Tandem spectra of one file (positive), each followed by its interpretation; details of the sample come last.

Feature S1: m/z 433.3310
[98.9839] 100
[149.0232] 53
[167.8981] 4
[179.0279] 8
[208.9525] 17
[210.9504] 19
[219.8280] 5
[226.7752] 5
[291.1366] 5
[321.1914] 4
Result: Ion formula probably C27H45O4+. Much of the strong signal is not assigned to this ion. Retention time: 80.2 min.

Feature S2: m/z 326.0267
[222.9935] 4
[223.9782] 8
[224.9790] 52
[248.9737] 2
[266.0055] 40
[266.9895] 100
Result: Neutral losses: C2H4O2 to 266.0055. Ranked ion formulas (unconfirmed): C12H12N3O4S2+ 0.77. If right, neutral C12H11N3O4S2, [M+H]+. Assuming C12H12N3O4S2+: main product ions: 266.9895 C10H7N2O3S2+, 266.0055 C10H8N3O2S2+, 224.9790 C8H5N2O2S2+, 223.9782 C4H6N3O4S2+. Retention time: 79.6 min.

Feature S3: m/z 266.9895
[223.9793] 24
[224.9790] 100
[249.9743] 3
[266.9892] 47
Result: Reads as inorganic or metal-containing ion. Retention time: 79.9 min.

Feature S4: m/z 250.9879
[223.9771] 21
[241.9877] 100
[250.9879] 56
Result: Reads as inorganic or metal-containing ion. A better scan would help confirm this. Retention time: 79.9 min.

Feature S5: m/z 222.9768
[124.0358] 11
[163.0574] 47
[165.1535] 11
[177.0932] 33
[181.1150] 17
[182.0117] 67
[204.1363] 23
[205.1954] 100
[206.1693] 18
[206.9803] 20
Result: Reads as inorganic or metal-containing ion. A better scan would help confirm this. Retention time: 79.7 min.

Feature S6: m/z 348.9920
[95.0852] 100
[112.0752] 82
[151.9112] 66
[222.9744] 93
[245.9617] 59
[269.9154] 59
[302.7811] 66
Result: Reads as inorganic or metal-containing ion. Retention time: 79.3 min.

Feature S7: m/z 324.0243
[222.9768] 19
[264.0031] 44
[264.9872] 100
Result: Neutral losses: C2H4O2 to 264.0031. Ranked ion formulas (unconfirmed): C8H16KNO8P+ 0.11. Retention time: 80.0 min.

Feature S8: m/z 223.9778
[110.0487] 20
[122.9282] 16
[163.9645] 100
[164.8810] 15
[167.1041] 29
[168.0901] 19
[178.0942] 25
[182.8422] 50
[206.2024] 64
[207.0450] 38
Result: Reads as inorganic or metal-containing ion. A better scan would help confirm this. Retention time: 80.7 min.

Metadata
Organism: Homo sapiens
MS platform: LTQ Orbitrap Velos
Time: 12 h
Method: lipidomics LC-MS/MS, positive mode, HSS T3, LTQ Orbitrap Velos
Treatment: mock infection (no virus)
Material: primary lung fibroblasts
Data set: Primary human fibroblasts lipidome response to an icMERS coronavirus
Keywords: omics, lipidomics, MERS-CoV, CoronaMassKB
